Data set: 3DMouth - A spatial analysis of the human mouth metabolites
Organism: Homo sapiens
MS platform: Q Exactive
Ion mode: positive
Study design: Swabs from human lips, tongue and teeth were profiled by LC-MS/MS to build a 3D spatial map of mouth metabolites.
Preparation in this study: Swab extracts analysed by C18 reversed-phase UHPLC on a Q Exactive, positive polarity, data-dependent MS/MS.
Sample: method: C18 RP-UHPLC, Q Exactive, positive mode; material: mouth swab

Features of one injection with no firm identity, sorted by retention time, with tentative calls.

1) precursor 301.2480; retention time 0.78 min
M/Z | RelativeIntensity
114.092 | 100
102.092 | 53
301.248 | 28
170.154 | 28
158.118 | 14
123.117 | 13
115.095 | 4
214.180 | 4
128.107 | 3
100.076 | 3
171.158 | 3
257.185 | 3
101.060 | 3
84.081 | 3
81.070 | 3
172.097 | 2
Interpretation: Candidate ion formulas, none certain: C16H33N2O3+, score 0.68. The first would be C16H32N2O3 as [M+H]+. If C16H33N2O3+: fragments: 170.154 C10H20NO+, 158.118 C8H16NO2+, 123.117 C9H15+, 114.092 C6H12NO+, 102.092 C5H12NO+.

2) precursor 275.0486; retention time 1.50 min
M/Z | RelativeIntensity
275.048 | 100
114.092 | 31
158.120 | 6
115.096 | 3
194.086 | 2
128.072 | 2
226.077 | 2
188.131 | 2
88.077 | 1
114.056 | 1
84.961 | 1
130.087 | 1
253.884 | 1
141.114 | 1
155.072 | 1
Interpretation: Ion formula C13H11N2O3S+; adduct and structure open.

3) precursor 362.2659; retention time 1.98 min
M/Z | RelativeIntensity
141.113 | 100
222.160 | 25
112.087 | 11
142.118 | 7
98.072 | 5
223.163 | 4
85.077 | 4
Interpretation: Candidate ion formulas, none certain: C17H36N3O5+, score 0.28.

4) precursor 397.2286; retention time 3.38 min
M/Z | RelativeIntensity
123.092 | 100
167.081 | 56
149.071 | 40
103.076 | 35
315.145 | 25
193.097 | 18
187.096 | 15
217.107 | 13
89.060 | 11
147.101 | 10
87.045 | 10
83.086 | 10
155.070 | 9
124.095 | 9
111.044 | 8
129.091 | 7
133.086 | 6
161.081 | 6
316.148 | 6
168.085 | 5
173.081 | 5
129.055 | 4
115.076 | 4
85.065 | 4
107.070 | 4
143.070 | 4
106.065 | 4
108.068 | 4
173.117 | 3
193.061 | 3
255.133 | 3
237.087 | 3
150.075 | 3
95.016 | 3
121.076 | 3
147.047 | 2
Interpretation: Fragments with one fitting formula: 89.060 C4H9O2+, 87.045 C4H7O2+, 83.086 C6H11+.

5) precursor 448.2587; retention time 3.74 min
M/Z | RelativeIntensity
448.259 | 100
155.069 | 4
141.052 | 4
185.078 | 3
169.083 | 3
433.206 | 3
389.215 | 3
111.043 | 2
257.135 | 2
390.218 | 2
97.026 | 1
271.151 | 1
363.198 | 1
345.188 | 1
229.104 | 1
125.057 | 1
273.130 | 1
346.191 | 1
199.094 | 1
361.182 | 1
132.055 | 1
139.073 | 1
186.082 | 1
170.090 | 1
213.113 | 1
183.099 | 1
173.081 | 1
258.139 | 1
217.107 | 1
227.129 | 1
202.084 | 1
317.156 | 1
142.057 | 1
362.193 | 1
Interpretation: Candidate ion formulas, none certain: C27H34N3O3+, score 0.17.

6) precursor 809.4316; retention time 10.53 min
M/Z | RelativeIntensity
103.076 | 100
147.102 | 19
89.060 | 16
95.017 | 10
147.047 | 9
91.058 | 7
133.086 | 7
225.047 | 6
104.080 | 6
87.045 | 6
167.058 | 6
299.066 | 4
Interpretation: Fragments with one fitting formula: 89.060 C4H9O2+, 87.045 C4H7O2+.

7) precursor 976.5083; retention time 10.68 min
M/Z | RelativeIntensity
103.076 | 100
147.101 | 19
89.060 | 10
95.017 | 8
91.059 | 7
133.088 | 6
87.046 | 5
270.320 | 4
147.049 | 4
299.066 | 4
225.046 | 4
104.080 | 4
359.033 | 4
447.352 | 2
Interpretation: Fragments with one fitting formula: 89.060 C4H9O2+, 87.046 C4H7O2+.

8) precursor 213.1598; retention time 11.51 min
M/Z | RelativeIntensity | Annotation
88.076 | 100 | C4H10NO+
213.160 | 52 | C11H21N2O2+ (precursor)
84.961 | 19 | 
176.941 | 19 | 
94.053 | 19 | 
194.950 | 9 | 
203.941 | 6 | 
201.925 | 6 | 
83.087 | 6 | C6H11+
87.045 | 6 | C4H7O2+
114.056 | 5 | C5H8NO2+ loss of C6H13N
111.046 | 5 | C6H7O2+
113.965 | 5 | 
102.971 | 5 | 
131.083 | 5 | C5H11N2O2+ loss of C6H10
167.070 | 5 | 
158.929 | 5 | 
155.072 | 4 | 
84.957 | 4 | 
139.076 | 4 | 
93.046 | 4 | 
149.942 | 4 | 
204.937 | 3 | 
183.915 | 3 | 
120.982 | 3 | 
158.028 | 3 | 
129.056 | 3 | 
89.080 | 3 | 
139.824 | 2 | 
Interpretation: Ion formula probably C11H21N2O2+. (p = 0.54).
Candidates for C11H20N2O2 [M+H]+, with the chance of each: N-cyclohexylmorpholine-4-carboxamide, O=C(NC1CCCCC1)N1CCOCC1 (10%) | none of these (90%)

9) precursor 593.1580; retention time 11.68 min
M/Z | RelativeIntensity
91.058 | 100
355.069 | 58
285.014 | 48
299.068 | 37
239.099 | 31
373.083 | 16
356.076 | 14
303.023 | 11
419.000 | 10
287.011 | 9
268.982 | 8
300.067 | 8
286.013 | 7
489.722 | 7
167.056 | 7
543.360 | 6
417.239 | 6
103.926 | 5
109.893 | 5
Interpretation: Reads as siloxane background ion. (p = 0.95)
